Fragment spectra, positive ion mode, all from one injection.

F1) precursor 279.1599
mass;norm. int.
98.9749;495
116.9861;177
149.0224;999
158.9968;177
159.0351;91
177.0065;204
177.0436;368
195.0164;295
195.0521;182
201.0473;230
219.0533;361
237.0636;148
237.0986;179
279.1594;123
Likely formula C16H22O4 ([M+H]+, ion C16H23O4+). Much of the strong signal is not assigned to this ion. It comes off at 9.3 min.

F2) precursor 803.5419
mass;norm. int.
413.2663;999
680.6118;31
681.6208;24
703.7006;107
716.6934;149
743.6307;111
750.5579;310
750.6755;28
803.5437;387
Ion formula probably C48H76NaO8+. Class: Steroids and steroid derivatives. Confidence 0.80. It comes off at 9.3 min.

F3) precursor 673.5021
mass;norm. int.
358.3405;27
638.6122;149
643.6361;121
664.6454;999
Reads as inorganic or metal-containing ion. Confidence 0.80. It comes off at 9.3 min.

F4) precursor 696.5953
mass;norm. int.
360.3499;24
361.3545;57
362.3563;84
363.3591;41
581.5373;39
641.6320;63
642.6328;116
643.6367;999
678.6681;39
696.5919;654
Reads as inorganic or metal-containing ion. Confidence 0.80. It comes off at 9.3 min.

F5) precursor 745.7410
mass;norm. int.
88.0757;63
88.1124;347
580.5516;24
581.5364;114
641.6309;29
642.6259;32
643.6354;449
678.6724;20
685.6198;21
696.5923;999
Fragments with one fitting formula: 88.1124 C5H14N+, 88.0757 C4H10NO+. It comes off at 9.3 min.

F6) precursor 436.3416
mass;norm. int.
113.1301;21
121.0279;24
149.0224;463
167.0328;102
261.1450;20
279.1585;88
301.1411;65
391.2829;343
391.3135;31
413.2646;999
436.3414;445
Ion formula C26H46NO4+; adduct and structure open. A better scan would help confirm this. It comes off at 9.5 min.

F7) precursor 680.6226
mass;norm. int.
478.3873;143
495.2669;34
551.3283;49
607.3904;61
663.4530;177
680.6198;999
Ion formula probably C42H82NO5+. A better scan would help confirm this. It comes off at 9.5 min.

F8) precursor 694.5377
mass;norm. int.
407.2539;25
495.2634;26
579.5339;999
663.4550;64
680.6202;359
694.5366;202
Ion formula C37H77NO8P+; adduct and structure open. It comes off at 9.5 min.

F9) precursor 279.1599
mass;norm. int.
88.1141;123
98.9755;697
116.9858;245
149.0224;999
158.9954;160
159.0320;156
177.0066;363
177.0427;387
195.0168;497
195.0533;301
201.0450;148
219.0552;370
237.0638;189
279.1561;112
Likely formula C16H22O4 ([M+H]+, ion C16H23O4+). Much of the strong signal is not assigned to this ion. It comes off at 9.6 min.

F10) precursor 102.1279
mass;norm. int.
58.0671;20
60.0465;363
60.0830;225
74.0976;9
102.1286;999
Ion formula probably C6H16N+. It comes off at 9.8 min.

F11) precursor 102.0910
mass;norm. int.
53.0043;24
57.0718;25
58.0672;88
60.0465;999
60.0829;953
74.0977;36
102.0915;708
Ion formula probably C5H12NO+. It comes off at 10.2 min.

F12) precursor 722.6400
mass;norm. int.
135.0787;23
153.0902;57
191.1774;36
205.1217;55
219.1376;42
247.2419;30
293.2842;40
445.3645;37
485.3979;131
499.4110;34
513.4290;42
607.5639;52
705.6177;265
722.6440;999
Ion formula probably C48H84NO3+. Confidence 0.71. It comes off at 10.5 min.
Fragment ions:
  m/z 722.6440 C48H84NO3+ precursor
  m/z 705.6177 C48H81O3+ (loss of NH3)
  m/z 513.4290 C34H57O3+
  m/z 485.3979 C32H53O3+
  m/z 293.2842 C20H37O+
  m/z 247.2419 C18H31+
  m/z 219.1376 C14H19O2+
  m/z 205.1217 C13H17O2+
  m/z 153.0902 C9H13O2+
Structure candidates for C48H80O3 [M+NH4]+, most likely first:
  CCCCCCCCCCCCCCCCCCCC(=O)Oc1cc2c(c(C)c1C)OC(C)(CCC=C(C)CCC=C(C)CCC=C(C)C)CC2 (in silico), p=0.17
  other, p=0.83

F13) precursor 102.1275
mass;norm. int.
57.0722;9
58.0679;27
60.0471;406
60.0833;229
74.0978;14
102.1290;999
Ion formula probably C6H16N+. It comes off at 10.7 min.

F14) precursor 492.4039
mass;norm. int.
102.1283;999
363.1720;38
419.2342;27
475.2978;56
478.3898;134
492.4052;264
Ion formula probably C30H54NO4+. Confidence 0.50. It comes off at 10.8 min.
Fragment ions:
  m/z 492.4052 C30H54NO4+ precursor
  m/z 478.3898 C29H52NO4+ (loss of CH2)
  m/z 102.1283 C6H16N+

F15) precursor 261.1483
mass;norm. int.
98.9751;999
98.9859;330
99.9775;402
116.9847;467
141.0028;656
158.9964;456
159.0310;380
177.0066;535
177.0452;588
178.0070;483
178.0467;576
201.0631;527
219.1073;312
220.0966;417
Ion formula C16H21O3+; adduct and structure open. Another ion of the same compound would help confirm this. Much of the strong signal is not assigned to this ion. It comes off at 10.9 min.

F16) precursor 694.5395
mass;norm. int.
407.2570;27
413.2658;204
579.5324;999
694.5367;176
Ion formula C37H77NO8P+; adduct and structure open. It comes off at 10.9 min.

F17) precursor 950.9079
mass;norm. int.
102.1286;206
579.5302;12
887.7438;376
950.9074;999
Ion formula probably C60H120NO6+. A better scan would help confirm this. It comes off at 11.0 min.

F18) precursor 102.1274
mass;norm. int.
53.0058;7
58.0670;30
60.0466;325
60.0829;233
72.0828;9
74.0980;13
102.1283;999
Ion formula probably C6H16N+. It comes off at 11.1 min.

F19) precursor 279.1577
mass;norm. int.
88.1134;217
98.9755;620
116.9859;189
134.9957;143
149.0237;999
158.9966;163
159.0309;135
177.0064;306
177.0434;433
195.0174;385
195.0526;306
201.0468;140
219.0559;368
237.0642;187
Likely formula C16H22O4 ([M+H]+, ion C16H23O4+). Much of the strong signal is not assigned to this ion. It comes off at 11.1 min.

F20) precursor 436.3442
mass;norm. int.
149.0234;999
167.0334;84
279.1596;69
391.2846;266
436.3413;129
Likely formula C26H42O4 ([M+NH4]+, ion C26H46NO4+). Class: Benzene and substituted derivatives. A better scan would help confirm this. Confidence 0.84. It comes off at 11.1 min.
Fragment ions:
  m/z 436.3413 C26H46NO4+ precursor
  m/z 391.2846 C24H39O4+ (loss of C2H7N)
  m/z 279.1596 C16H23O4+
  m/z 167.0334 C8H7O4+
  m/z 149.0234 C8H5O3+

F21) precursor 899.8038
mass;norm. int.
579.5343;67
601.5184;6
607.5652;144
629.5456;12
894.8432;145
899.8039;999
Ion formula probably C56H108NaO6+. Class: Glycerolipids. Confidence 0.84. It comes off at 11.2 min.
Fragment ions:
  m/z 899.8039 C56H108NaO6+ precursor
  m/z 629.5456 C39H74NaO4+
  m/z 601.5184 C37H70NaO4+

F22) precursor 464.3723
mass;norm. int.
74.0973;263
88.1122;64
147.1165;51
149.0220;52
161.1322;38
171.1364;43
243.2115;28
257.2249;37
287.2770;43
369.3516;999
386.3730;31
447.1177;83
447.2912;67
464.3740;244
Ion formula probably C28H50NO4+. Class: Benzene and substituted derivatives. A better scan would help confirm this. Confidence 0.85. It comes off at 11.3 min.
Fragment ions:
  m/z 464.3740 C28H50NO4+ precursor
  m/z 369.3516 C27H45+ (loss of CH5NO4)
  m/z 147.1165 C11H15+

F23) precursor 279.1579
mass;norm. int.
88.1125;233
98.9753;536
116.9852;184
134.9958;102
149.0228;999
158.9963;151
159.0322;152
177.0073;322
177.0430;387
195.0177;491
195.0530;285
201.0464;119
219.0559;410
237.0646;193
Likely formula C16H22O4 ([M+H]+, ion C16H23O4+). Much of the strong signal is not assigned to this ion. It comes off at 11.4 min.

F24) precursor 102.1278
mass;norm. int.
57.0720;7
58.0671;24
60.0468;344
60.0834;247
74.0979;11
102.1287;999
Ion formula probably C6H16N+. It comes off at 11.5 min.

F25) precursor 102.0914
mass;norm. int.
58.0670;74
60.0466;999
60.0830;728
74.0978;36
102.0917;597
Ion formula probably C5H12NO+. It comes off at 12.5 min.

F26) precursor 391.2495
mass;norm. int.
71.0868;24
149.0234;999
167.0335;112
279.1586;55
Ranked ion formulas (unconfirmed): C23H35O5+ 0.41. It comes off at 13.7 min.

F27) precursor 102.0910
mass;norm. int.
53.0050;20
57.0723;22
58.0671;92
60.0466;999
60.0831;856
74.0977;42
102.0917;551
Ion formula probably C5H12NO+. It comes off at 14.2 min.

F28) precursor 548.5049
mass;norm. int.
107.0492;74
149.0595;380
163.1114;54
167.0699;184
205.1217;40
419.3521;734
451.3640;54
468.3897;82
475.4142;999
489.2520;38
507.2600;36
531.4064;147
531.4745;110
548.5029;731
[M+NH4]+ of C35H62O3; probably Irganox 1076, CCCCCCCCCCCCCCCCCCOC(=O)CCc1cc(C(C)(C)C)c(O)c(C(C)(C)C)c1 or a near isomer. Class: Fatty Acyls. Confidence 0.86. It comes off at 15.3 min.
Fragment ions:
  m/z 548.5029 C35H66NO3+ precursor
  m/z 531.4745 C35H63O3+ (loss of NH3)
  m/z 475.4142 C31H55O3+ (loss of C4H11N)
  m/z 419.3521 C27H47O3+
  m/z 167.0699 C9H11O3+
  m/z 163.1114 C11H15O+
  m/z 149.0595 C9H9O2+
  m/z 107.0492 C7H7O+
Structure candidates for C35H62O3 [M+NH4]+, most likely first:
  Irganox 1076, CCCCCCCCCCCCCCCCCCOC(=O)CCc1cc(C(C)(C)C)c(O)c(C(C)(C)C)c1, p=0.38
  octadecyl 3-(2,3-ditert-butyl-4-hydroxyphenyl)propanoate, CCCCCCCCCCCCCCCCCCOC(=O)CCc1ccc(O)c(C(C)(C)C)c1C(C)(C)C, p=0.03
  other, p=0.59

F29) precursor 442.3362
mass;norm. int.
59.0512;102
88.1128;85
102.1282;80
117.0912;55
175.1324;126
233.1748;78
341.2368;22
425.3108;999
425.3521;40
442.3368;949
[M+NH4]+ of C21H44O8; probably PPG (7), CC(O)COC(C)COC(C)COC(C)COC(C)COC(C)COC(C)CO or a near isomer. Class: Organooxygen compounds. Confidence 0.76. It comes off at 16.3 min.
Fragment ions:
  m/z 442.3368 C21H48NO8+ precursor
  m/z 425.3108 C21H45O8+ (loss of NH3)
  m/z 233.1748 C12H25O4+
  m/z 175.1324 C9H19O3+
  m/z 117.0912 C6H13O2+
Structure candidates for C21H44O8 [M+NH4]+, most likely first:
  PPG (7), CC(O)COC(C)COC(C)COC(C)COC(C)COC(C)COC(C)CO, p=0.20
  CC(O)COCC(C)OCC(C)OCC(C)OCC(C)OCC(C)OCC(C)O, p=0.07
  OCCCOCCCOCCCOCCCOCCCOCCCOCCCO, p=0.06
  other, p=0.67

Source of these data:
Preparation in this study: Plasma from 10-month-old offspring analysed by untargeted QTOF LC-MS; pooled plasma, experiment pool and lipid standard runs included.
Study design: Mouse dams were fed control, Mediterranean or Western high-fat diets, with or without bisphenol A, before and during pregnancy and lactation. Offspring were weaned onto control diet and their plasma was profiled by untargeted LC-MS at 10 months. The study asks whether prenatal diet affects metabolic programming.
This injection: material: lipid standards; run type: standard
Dataset: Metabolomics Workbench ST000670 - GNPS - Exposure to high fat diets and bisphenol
